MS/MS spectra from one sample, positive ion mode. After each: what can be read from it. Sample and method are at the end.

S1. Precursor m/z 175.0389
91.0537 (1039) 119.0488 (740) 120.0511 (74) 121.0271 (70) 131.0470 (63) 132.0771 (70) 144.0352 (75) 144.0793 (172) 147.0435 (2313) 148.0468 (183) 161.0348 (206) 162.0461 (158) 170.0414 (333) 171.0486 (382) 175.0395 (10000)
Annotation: Ion C10H7O3+, likely [M+H]+ of C10H6O3; structure open. A better scan would help confirm this. Observed at 4.7 min.
Ranked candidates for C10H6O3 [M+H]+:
4-oxochromene-6-carbaldehyde, O=Cc1ccc2occc(=O)c2c1 15%
4-oxochromene-8-carbaldehyde, O=Cc1cccc2c(=O)ccoc12 5%
4-oxochromene-7-carbaldehyde, O=Cc1ccc2c(=O)ccoc2c1 3%
something else 77%
Annotated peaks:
91.0537 = C7H7+ (loss of C3O3)
119.0488 = C8H7O+ (loss of C2O2)
147.0435 = C9H7O2+ (loss of CO)
175.0395 = C10H7O3+ precursor

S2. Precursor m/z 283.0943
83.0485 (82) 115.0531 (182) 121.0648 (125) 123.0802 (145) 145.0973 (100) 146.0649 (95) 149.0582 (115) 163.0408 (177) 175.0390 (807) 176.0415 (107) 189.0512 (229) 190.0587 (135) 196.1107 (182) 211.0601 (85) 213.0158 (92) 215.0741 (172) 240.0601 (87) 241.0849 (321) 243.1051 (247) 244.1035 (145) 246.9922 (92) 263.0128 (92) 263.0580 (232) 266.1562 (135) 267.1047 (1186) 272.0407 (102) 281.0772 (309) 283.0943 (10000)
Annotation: Best ion formula, uncertain: C15H16NaO4+. Observed at 5.1 min.

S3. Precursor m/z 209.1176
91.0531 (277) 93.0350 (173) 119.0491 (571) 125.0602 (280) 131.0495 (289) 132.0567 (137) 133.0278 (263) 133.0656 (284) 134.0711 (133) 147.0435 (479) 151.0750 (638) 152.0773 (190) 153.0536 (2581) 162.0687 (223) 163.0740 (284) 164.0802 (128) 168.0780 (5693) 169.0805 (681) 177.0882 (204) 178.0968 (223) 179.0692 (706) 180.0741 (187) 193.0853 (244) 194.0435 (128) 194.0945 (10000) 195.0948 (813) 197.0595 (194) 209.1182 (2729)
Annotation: Composition C12H17O3+; not identified further. Likely class: Phenol ethers. Observed at 5.2 min.
Annotated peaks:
119.0491 = C8H7O+ (loss of C4H10O2)
147.0435 = C9H7O2+ (loss of C3H10O)
151.0750 = C9H11O2+ (loss of C3H6O)
153.0536 = C8H9O3+ (loss of C4H8)
168.0780 = C9H12O3+•
179.0692 = C10H11O3+ (loss of C2H6)
194.0945 = C11H14O3+•
209.1182 = C12H17O3+ precursor

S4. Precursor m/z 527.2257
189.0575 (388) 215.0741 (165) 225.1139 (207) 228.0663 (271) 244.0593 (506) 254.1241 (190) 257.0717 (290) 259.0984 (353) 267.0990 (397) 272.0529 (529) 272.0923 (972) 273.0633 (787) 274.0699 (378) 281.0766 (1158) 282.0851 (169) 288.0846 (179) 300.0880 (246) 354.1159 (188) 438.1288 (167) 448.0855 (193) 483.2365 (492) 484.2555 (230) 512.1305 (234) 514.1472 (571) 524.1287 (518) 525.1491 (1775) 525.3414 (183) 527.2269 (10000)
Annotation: Best ion formula, uncertain: C27H36NaO9+. A better scan would help confirm this. Observed at 5.0 min.

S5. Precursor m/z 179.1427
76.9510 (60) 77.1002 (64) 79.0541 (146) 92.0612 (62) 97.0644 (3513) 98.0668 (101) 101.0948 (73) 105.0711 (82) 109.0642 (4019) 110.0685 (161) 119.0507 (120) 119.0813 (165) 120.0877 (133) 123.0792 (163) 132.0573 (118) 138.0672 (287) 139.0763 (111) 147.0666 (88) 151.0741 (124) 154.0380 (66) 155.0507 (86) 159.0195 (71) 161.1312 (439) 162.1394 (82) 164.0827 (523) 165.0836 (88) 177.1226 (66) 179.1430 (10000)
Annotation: Best ion formula, uncertain: C12H19O+. Another ion of the same compound would help confirm this. Observed at 5.2 min.
Annotated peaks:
97.0644 = C6H9O+ (loss of C6H10)
109.0642 = C7H9O+ (loss of C5H10)
179.1430 = C12H19O+ precursor

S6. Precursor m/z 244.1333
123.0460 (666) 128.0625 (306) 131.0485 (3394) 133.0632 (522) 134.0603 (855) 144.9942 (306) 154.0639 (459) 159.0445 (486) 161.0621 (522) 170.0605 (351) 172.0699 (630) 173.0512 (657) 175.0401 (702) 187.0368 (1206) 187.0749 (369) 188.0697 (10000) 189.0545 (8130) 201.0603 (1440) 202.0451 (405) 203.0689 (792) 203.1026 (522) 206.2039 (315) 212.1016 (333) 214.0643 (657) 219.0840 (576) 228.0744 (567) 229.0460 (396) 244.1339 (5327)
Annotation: Ion C15H18NO2+, likely [M+H]+ of C15H17NO2; structure open. Likely class: Quinolines and derivatives. A better scan would help confirm this. Observed at 4.8 min.
Ranked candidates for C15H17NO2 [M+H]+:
Cn1c(=O)c2c(c3ccccc31)OC(C)(C)CC2 16%
something else 84%
Annotated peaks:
131.0485 = C9H7O+
134.0603 = C8H8NO+
159.0445 = C10H7O2+ (loss of C5H11N)
188.0697 = C11H10NO2+ (loss of C4H8)
244.1339 = C15H18NO2+ precursor

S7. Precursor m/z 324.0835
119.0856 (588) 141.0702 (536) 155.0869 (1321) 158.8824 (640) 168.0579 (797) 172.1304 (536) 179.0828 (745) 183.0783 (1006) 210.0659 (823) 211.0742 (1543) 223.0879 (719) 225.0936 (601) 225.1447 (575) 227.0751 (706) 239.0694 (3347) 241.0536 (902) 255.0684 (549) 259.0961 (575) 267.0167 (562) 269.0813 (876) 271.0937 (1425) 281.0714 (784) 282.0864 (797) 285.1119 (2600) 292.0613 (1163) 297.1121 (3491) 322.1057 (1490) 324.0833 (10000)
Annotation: Best ion formula, uncertain: C16H15NNaO5+. Another ion of the same compound would help confirm this. Observed at 4.9 min.

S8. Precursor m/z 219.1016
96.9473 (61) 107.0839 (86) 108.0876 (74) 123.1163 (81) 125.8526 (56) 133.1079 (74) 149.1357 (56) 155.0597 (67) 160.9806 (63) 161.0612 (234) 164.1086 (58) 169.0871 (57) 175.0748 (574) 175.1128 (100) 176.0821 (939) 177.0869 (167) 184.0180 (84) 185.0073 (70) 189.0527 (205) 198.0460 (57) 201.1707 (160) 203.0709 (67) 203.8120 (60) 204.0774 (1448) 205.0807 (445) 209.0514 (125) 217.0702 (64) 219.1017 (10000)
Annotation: Best ion formula, uncertain: C13H15O3+. A better scan would help confirm this. Observed at 4.9 min.
Annotated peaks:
175.0748 = C11H11O2+ (loss of C2H4O)
175.1128 = C12H15O+ (loss of CO2)
176.0821 = C11H12O2+•
203.0709 = C12H11O3+ (loss of CH4)
204.0774 = C12H12O3+•
219.1017 = C13H15O3+ precursor

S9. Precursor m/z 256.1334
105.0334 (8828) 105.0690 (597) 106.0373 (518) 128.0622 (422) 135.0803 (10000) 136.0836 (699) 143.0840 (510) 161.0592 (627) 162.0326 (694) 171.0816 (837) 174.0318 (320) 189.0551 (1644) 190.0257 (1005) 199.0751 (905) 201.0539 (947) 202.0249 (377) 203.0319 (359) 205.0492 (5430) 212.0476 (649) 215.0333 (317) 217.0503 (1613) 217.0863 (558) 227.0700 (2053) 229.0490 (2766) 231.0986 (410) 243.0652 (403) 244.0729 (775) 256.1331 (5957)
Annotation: Best ion formula, uncertain: C16H18NO2+. Observed at 4.6 min.
Annotated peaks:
105.0334 = C7H5O+
105.0690 = C8H9+
135.0803 = C9H11O+
161.0592 = C10H9O2+ (loss of C6H9N)
199.0751 = C13H11O2+ (loss of C3H7N)
256.1331 = C16H18NO2+ precursor

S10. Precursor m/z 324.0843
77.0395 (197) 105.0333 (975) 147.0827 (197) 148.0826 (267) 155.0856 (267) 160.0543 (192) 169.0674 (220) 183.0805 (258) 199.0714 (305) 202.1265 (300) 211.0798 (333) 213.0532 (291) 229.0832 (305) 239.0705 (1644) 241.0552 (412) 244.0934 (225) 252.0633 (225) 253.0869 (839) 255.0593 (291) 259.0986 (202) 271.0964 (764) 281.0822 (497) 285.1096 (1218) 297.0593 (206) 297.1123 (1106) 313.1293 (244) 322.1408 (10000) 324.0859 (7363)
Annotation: Best ion formula, uncertain: C16H15NNaO5+. Another ion of the same compound would help confirm this. Observed at 5.2 min.

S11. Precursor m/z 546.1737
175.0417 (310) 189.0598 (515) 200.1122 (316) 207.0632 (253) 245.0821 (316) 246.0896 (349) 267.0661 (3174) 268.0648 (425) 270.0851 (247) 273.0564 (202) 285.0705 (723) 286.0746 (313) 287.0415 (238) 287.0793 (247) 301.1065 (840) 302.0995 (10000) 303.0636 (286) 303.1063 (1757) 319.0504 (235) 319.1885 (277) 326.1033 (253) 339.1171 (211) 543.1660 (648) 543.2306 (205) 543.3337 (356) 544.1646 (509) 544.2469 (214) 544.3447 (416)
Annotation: Formula candidates: C28H29NNaO9+ (score 0.17, explains 81%). Observed at 4.6 min.

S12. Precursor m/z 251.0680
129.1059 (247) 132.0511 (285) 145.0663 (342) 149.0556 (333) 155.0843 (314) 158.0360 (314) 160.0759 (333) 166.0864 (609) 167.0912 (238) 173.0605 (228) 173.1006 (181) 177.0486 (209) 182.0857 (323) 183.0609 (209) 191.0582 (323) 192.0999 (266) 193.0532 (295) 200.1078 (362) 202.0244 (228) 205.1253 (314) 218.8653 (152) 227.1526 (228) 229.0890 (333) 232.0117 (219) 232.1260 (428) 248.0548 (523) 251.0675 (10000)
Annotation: Composition C14H12NaO3+; not identified further. Another ion of the same compound would help confirm this. Observed at 4.7 min.

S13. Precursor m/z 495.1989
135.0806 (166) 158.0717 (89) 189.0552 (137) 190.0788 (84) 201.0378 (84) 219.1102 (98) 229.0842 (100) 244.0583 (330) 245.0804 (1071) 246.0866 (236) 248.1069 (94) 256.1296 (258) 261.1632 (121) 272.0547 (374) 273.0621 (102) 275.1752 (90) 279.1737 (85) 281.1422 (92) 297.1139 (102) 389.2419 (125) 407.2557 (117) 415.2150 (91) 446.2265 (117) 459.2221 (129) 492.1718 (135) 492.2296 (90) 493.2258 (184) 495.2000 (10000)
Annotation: Best ion formula, uncertain: C26H32NaO8+. Observed at 4.6 min.
Annotated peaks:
135.0806 = C9H11O+
189.0552 = C11H9O3+
201.0378 = C6H10NaO6+
229.0842 = C12H14NaO3+
244.0583 = C10H12O7+•
245.0804 = C14H13O4+
261.1632 = C20H21+
273.0621 = C11H13O8+
297.1139 = C18H17O4+
495.2000 = C26H32NaO8+ precursor

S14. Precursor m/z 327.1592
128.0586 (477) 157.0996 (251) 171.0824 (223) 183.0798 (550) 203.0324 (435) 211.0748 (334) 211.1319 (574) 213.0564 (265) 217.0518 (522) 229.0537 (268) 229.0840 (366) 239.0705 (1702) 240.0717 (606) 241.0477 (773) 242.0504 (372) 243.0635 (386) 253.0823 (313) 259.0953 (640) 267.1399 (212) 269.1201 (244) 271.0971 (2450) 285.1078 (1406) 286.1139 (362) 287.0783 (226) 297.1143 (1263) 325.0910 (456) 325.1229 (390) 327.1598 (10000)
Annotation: Composition C20H23O4+; not identified further. A better scan would help confirm this. Observed at 4.9 min.

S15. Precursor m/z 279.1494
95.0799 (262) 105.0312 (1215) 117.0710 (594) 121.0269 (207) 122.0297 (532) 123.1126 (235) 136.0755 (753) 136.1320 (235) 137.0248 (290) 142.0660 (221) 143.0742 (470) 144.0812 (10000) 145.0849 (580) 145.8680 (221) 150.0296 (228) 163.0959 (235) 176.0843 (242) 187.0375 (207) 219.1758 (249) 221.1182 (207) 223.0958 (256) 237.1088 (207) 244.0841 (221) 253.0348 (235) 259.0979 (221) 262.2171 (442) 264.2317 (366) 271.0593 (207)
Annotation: Ion C18H19N2O+, likely [M+H]+ of C18H18N2O; structure open. A better scan would help confirm this. Observed at 4.9 min.
Ranked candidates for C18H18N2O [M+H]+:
N-[2-(1H-indol-3-yl)ethyl]-2-phenylacetamide, O=C(Cc1ccccc1)NCCc1c[nH]c2ccccc12 16%
something else 84%
Annotated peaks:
136.0755 = C8H10NO+
144.0812 = C10H10N+

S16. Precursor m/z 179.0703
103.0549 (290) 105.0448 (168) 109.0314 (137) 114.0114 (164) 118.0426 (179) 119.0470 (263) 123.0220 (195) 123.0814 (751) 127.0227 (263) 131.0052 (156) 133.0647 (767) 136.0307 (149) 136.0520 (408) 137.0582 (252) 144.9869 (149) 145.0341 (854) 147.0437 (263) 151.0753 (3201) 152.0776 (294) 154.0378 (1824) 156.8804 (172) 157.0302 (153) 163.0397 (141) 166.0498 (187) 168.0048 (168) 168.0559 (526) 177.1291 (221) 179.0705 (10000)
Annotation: Ion C10H11O3+, likely [M+H]+ of C10H10O3; structure open. Observed at 4.8 min.
Annotated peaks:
103.0549 = C8H7+ (loss of C2H4O3)
123.0814 = C8H11O+ (loss of C2O2)
133.0647 = C9H9O+ (loss of CH2O2)
136.0520 = C8H8O2+•
147.0437 = C9H7O2+ (loss of CH4O)
151.0753 = C9H11O2+ (loss of CO)
163.0397 = C9H7O3+ (loss of CH4)
179.0705 = C10H11O3+ precursor

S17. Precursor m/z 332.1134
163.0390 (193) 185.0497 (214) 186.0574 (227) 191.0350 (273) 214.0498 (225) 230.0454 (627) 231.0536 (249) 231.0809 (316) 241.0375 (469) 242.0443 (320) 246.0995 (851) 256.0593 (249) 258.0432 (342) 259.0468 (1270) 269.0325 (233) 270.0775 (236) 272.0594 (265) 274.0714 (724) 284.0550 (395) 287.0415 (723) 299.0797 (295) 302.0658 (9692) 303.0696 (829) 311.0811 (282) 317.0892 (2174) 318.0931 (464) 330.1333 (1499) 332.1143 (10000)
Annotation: [M+H]+ of C17H17NO6; a weak lead is Citibrasine, COc1c(OC)c(OC)c2c(c1O)c(=O)c1cccc(O)c1n2C or something close to it. Likely class: Quinolines and derivatives. Observed at 5.1 min.
Ranked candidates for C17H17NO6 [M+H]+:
Citibrasine, COc1c(OC)c(OC)c2c(c1O)c(=O)c1cccc(O)c1n2C 18%
something else 82%
Annotated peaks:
230.0454 = C12H8NO4+
259.0468 = C13H9NO5+•
274.0714 = C14H12NO5+ (loss of C3H6O)
284.0550 = C15H10NO5+ (loss of C2H8O)
302.0658 = C15H12NO6+ (loss of C2H6)
317.0892 = C16H15NO6+•
332.1143 = C17H18NO6+ precursor

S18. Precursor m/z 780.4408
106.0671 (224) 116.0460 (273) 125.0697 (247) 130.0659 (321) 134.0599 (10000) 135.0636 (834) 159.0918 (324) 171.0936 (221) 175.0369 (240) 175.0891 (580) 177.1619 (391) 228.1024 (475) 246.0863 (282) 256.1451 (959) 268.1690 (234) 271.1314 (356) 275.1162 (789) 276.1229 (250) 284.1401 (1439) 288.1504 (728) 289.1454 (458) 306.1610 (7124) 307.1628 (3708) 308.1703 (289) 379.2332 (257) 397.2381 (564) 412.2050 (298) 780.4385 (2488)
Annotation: Composition C39H58N9O8+; not identified further. Likely class: Carboxylic acids and derivatives. A better scan would help confirm this. Observed at 4.8 min.
Annotated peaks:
134.0599 = C8H8NO+
228.1024 = C14H14NO2+
256.1451 = C15H18N3O+
284.1401 = C16H18N3O2+
306.1610 = C19H20N3O+
780.4385 = C39H58N9O8+ precursor

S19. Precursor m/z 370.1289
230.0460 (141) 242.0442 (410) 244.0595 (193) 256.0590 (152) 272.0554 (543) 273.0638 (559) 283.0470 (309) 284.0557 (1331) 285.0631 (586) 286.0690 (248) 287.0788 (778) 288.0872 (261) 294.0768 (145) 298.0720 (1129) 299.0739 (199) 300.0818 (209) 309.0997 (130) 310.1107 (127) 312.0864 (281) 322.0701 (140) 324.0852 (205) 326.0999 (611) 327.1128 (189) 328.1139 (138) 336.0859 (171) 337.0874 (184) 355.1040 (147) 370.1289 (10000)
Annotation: Best ion formula, uncertain: C20H20NO6+. A better scan would help confirm this. Observed at 4.6 min.
Annotated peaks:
230.0460 = C12H8NO4+
242.0442 = C13H8NO4+
244.0595 = C13H10NO4+
256.0590 = C14H10NO4+
272.0554 = C14H10NO5+ (loss of C6H10O)
273.0638 = C14H11NO5+•
283.0470 = C15H9NO5+•
284.0557 = C15H10NO5+ (loss of C5H10O)
285.0631 = C15H11NO5+•
287.0788 = C15H13NO5+•
288.0872 = C15H14NO5+ (loss of C5H6O)
294.0768 = C17H12NO4+ (loss of C3H8O2)
298.0720 = C16H12NO5+ (loss of C4H8O)
312.0864 = C17H14NO5+ (loss of C3H6O)
322.0701 = C18H12NO5+ (loss of C2H8O)
324.0852 = C18H14NO5+ (loss of C2H6O)
336.0859 = C19H14NO5+ (loss of CH6O)
355.1040 = C19H17NO6+•
370.1289 = C20H20NO6+ precursor

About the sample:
Species: Citrus sinensis
Acquired on: maXis 4G
Preparation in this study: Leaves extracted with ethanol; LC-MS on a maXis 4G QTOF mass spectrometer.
Material: leaf
Extract: ethanol
Method: maXis 4G LC-MS
Study: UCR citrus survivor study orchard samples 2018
